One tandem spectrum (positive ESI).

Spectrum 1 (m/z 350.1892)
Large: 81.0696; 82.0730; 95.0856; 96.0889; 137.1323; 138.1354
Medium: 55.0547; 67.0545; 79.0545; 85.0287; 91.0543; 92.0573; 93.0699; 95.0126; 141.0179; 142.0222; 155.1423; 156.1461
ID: Low-mass fragments fit 137.1323 C10H17+, 95.0856 C7H11+, 95.0126 C5H3O2+, 93.0699 C7H9+, 91.0543 C7H7+, 85.0287 C4H5O2+, 81.0696 C6H9+, 79.0545 C6H7+, 67.0545 C5H7+, 55.0547 C4H7+. No formula scored well. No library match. Elutes at 4.6 min.

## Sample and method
Source: Homo sapiens
Acquired on: Q Exactive
Study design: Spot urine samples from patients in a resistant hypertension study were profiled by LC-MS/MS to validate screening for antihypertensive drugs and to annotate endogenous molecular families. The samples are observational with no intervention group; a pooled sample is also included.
Run details: method: pHILIC, Q Exactive, positive mode MS/MS; clinical group: resistant hypertension patients; material: urine; smoking: Smoker; extract: chloroform/methanol/water (1:3:1)
Dataset: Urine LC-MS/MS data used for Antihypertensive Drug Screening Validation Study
